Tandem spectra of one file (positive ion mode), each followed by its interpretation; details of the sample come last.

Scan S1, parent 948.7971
mz = 603.5191 rel = 100 assignment = C38H69NO4+•
mz = 931.7549 rel = 38
mz = 649.4847 rel = 17 assignment = C42H65O5+
mz = 627.4995 rel = 17 assignment = C40H67O5+
mz = 601.5029 rel = 14
mz = 625.4568 rel = 10
mz = 647.4697 rel = 7
mz = 651.4632 rel = 6 assignment = C41H63O6+
mz = 339.2253 rel = 5
mz = 311.1826 rel = 3
mz = 913.6781 rel = 3
mz = 293.2776 rel = 2
mz = 675.4943 rel = 2
mz = 629.4785 rel = 2
Call: Composition C61H106NO6+; not identified further. Likely class: Glycerolipids. A better scan would help confirm this. RT = 1641 s

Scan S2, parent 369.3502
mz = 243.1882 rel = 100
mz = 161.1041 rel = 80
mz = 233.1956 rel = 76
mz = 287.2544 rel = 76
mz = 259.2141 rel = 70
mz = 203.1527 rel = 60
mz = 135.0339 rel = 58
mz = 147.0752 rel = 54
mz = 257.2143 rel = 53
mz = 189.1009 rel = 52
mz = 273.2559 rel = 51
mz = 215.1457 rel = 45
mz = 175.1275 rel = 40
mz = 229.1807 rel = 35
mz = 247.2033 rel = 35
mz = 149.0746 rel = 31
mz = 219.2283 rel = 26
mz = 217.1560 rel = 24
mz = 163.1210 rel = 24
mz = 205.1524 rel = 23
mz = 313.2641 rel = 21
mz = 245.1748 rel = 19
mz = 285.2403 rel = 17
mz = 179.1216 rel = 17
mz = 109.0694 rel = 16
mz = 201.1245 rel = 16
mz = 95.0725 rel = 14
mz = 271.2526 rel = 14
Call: Composition C27H45+; not identified further. A better scan would help confirm this. Much of the strong signal is not assigned to this ion. RT = 1649 s

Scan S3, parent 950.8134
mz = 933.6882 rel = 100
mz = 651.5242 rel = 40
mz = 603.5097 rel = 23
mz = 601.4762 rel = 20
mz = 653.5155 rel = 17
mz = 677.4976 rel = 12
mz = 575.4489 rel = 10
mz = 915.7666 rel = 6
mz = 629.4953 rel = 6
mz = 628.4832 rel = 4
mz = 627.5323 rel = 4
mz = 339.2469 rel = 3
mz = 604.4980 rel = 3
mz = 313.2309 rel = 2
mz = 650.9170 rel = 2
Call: Best ion formula, uncertain: C61H108NO6+. Much of the strong signal is not assigned to this ion. RT = 1647 s

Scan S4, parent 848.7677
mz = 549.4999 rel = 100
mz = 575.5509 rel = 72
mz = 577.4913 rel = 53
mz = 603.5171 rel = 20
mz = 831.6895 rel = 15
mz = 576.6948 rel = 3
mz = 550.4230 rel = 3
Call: Best ion formula, uncertain: C53H102NO6+. RT = 1651 s

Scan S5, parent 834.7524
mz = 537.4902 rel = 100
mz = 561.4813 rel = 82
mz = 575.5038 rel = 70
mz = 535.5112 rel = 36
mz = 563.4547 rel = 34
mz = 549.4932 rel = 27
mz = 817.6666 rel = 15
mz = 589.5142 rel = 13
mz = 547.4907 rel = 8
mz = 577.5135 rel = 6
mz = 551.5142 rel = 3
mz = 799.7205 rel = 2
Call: Best ion formula, uncertain: C52H100NO6+. A better scan would help confirm this. RT = 1643 s

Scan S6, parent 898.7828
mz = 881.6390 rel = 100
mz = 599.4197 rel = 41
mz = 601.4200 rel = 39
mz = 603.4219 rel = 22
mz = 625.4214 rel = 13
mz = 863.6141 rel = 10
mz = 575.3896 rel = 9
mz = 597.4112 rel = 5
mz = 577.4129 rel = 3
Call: Best ion formula, uncertain: C57H104NO6+. A better scan would help confirm this. Much of the strong signal is not assigned to this ion. RT = 1640 s

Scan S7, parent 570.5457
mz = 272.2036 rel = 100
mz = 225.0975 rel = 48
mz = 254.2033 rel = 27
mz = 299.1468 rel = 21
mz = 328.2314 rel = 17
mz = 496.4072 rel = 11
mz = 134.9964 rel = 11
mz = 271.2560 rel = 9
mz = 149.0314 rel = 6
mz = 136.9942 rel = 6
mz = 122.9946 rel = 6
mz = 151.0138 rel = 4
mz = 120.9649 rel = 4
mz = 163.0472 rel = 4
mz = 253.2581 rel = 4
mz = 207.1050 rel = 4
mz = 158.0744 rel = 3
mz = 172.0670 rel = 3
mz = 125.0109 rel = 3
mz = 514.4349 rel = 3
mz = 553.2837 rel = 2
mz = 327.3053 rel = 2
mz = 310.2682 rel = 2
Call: Best ion formula, uncertain: C35H72NO4+. A better scan would help confirm this. RT = 1652 s

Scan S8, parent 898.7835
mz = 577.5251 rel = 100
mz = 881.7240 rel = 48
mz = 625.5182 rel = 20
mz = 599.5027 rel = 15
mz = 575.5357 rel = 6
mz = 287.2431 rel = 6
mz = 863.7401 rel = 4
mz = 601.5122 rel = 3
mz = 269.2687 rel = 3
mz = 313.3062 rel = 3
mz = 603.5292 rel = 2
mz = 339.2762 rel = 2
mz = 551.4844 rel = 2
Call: Composition C57H104NO6+; not identified further. RT = 1649 s

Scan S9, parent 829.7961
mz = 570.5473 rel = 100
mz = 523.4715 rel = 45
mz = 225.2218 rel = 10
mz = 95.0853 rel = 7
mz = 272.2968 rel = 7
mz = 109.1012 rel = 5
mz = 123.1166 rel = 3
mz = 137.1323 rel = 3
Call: By mass alone: 109.1012 C8H13+, 95.0853 C7H11+. RT = 1650 s

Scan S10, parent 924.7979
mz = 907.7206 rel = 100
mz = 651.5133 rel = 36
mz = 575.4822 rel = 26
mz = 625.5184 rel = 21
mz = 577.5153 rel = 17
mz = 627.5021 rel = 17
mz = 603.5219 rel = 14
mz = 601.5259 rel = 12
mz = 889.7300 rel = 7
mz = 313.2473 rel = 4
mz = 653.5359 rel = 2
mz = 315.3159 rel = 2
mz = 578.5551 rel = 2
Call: Composition C59H106NO6+; not identified further. Much of the strong signal is not assigned to this ion. RT = 1644 s

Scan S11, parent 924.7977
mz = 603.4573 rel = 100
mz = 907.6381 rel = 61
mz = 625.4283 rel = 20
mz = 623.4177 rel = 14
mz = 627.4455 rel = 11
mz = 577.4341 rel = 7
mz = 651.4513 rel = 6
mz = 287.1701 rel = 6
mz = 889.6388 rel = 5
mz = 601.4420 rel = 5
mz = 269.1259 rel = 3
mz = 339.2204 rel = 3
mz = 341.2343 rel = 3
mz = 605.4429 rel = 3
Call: Composition C59H106NO6+; not identified further. A better scan would help confirm this. RT = 1653 s

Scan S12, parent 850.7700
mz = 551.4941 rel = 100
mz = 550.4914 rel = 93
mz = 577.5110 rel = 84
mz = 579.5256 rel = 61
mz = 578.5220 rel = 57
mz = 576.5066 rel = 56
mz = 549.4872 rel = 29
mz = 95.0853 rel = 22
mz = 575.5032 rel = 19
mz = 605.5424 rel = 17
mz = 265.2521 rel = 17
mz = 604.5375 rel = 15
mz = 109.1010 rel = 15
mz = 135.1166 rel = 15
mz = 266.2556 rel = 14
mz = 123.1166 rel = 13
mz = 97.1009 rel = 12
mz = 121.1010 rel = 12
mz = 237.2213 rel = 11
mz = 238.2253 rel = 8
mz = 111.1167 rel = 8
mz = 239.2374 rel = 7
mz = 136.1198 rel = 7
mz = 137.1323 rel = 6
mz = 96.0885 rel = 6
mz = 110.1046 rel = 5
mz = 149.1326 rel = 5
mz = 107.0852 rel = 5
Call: Best ion formula, uncertain: C53H102NO6+. The selected precursor is its M+2 isotope peak. RT = 1653 s

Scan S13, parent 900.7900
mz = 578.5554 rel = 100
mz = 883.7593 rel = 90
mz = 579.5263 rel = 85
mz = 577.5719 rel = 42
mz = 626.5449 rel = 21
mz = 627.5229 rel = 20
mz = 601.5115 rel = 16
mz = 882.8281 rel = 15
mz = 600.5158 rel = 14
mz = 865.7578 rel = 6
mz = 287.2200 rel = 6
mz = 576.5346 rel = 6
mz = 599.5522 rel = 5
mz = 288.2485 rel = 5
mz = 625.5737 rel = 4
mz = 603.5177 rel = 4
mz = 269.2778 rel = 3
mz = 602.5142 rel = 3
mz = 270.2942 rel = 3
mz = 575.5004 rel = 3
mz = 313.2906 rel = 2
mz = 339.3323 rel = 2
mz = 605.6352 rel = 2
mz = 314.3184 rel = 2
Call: Composition C57H104NO6+; not identified further. The selected precursor is its M+2 isotope peak. RT = 1649 s

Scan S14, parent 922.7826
mz = 577.4349 rel = 100 assignment = C34H59NO6+•
mz = 905.6772 rel = 28
mz = 649.4543 rel = 16
mz = 623.4418 rel = 11
mz = 575.4861 rel = 10
mz = 601.4692 rel = 7
mz = 311.1888 rel = 4
mz = 293.1830 rel = 3
mz = 313.1912 rel = 2
mz = 603.5569 rel = 2
mz = 599.4893 rel = 2
Call: Best ion formula, uncertain: C59H104NO6+. RT = 1640 s

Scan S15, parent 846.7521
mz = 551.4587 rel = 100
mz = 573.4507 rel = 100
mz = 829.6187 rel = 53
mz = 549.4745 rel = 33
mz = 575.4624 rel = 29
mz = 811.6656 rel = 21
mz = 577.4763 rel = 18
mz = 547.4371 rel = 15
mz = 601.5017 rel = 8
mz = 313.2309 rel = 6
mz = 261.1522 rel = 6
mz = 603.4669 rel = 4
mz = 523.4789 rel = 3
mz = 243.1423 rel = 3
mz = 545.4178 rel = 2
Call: Composition C53H100NO6+; not identified further. A better scan would help confirm this. Much of the strong signal is not assigned to this ion. RT = 1642 s

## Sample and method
Organism: Homo sapiens
Instrument: LTQ Velos ETD
Study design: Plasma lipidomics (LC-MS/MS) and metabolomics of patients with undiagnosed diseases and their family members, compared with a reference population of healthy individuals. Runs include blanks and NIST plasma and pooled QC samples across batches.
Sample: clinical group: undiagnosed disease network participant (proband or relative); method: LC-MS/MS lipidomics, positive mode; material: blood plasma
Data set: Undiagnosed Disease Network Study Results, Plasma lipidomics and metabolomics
